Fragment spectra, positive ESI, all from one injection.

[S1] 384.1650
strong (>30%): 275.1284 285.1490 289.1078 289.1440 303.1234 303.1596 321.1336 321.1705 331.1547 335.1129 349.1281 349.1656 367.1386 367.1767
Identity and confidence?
Losses from the precursor: H2O + NH3 to 349.1281. Fragments: 335.1129 C17H19O7+, 321.1336 C17H21O6+, 289.1078 C16H17O5+. Ion C18H26NO8+, likely [M+NH4]+ of C18H22O8; structure open. (p = 0.99). Eluted at 5.9 min.

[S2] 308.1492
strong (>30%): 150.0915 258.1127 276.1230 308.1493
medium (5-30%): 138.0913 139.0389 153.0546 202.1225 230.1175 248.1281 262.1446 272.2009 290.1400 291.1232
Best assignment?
Losses from the precursor: H2O to 290.1400, CH4O to 276.1230. Fragment formulas: 290.1400 C16H20NO4+, 262.1446 C15H20NO3+, 258.1127 C15H16NO3+, 230.1175 C14H16NO2+, 202.1225 C13H16NO+, 150.0915 C9H12NO+. Ion C16H22NO5+, likely [M+H]+ of C16H21NO5; structure open. (p = 0.90). Eluted at 5.7 min.

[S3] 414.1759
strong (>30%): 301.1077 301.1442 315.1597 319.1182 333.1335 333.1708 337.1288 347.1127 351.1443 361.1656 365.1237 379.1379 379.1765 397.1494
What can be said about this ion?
Fragment formulas: 397.1494 C19H25O9+, 365.1237 C18H21O8+, 319.1182 C17H19O6+. Ion C19H28NO9+, likely [M+NH4]+ of C19H24O9; structure open. (p = 1.00). Eluted at 5.8 min.

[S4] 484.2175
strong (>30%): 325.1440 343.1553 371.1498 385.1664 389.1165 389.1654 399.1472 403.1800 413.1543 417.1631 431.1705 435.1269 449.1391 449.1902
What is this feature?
Assigned ions: 431.1705 C23H27O8+, 385.1664 C22H25O6+, 371.1498 C21H23O6+, 325.1440 C20H21O4+. Composition C23H34NO10+; not identified further. Eluted at 5.7 min.

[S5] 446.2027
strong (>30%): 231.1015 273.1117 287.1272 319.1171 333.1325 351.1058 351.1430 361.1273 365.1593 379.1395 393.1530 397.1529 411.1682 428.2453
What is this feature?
Losses from the precursor: H2O + NH3 to 411.1682. Best ion formula, uncertain: C20H32NO10+. Another ion of the same compound would help confirm this. Eluted at 5.9 min.

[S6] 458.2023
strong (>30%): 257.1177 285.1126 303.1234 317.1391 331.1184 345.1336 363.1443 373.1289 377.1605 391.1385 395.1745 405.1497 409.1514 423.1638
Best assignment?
Fragments: 363.1443 C19H23O7+, 345.1336 C19H21O6+. Ion C21H32NO10+, likely [M+NH4]+ of C21H28O10; structure open. (p = 0.97). Eluted at 6.0 min.

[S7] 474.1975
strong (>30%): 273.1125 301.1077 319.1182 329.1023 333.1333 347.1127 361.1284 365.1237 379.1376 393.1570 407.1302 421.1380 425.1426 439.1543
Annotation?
Fragments: 361.1284 C19H21O7+, 347.1127 C18H19O7+, 333.1333 C18H21O6+. Ion C21H32NO11+, likely [M+NH4]+ of C21H28O11; structure open. (p = 0.87). Eluted at 5.9 min.

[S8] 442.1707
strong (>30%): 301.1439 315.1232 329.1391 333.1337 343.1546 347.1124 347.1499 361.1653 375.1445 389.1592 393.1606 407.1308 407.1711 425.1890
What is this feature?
Ion C20H28NO10+, likely [M+NH4]+ of C20H24O10; structure open. Eluted at 5.9 min.

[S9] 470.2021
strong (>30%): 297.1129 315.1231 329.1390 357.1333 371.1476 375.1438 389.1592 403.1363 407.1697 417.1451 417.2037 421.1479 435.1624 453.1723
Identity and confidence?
Ion C22H32NO10+, likely [M+NH4]+ of C22H28O10; structure open. Eluted at 6.0 min.

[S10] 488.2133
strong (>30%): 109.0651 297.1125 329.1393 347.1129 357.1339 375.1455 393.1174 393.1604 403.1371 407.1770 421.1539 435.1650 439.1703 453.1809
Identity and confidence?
Best ion formula, uncertain: C22H34NO11+. Another ion of the same compound would help confirm this. Eluted at 5.7 min.

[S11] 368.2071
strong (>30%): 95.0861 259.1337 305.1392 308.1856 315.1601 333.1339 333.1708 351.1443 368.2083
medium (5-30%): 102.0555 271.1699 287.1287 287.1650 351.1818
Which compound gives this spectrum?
Losses from the precursor: NH3 to 351.1818, H2O + NH3 to 333.1708. Main product ions: 351.1818 C19H27O6+, 333.1708 C19H25O5+, 315.1601 C19H23O4+, 305.1392 C17H21O5+, 259.1337 C16H19O3+, 95.0861 C7H11+. Composition C19H30NO6+; not identified further. (p = 0.99). Eluted at 5.8 min.

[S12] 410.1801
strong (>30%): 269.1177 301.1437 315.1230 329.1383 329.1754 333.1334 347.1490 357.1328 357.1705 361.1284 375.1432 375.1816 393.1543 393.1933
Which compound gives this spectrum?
Losses from the precursor: NH3 to 393.1543. Composition C20H28NO8+; not identified further. (p = 0.99). Eluted at 6.1 min.

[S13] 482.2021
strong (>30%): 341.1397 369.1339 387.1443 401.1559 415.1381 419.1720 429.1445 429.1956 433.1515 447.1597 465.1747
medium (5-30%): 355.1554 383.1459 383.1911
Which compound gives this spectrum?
Peaks explained: 433.1515 C22H25O9+, 419.1720 C22H27O8+, 387.1443 C21H23O7+, 369.1339 C21H21O6+, 355.1554 C21H23O5+, 341.1397 C20H21O5+. Ion C23H32NO10+, likely [M+NH4]+ of C23H28O10; structure open. (p = 0.95). Eluted at 5.7 min.

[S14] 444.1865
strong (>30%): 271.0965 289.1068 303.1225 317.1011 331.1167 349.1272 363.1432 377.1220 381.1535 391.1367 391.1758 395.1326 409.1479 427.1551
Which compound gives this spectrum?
Composition C20H30NO10+; not identified further. A better scan would help confirm this. Eluted at 5.7 min.

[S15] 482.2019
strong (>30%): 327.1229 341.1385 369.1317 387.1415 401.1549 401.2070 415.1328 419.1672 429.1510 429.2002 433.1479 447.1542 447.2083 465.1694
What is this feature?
Best ion formula, uncertain: C23H32NO10+. Another ion of the same compound would help confirm this. Eluted at 6.1 min.

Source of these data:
Source given for the study: environmental samples
MS platform: Q Exactive
Preparation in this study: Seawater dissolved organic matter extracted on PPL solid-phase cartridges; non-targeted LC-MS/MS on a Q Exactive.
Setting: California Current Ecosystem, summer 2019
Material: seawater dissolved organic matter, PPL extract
Extract: PPL solid-phase extraction
Study: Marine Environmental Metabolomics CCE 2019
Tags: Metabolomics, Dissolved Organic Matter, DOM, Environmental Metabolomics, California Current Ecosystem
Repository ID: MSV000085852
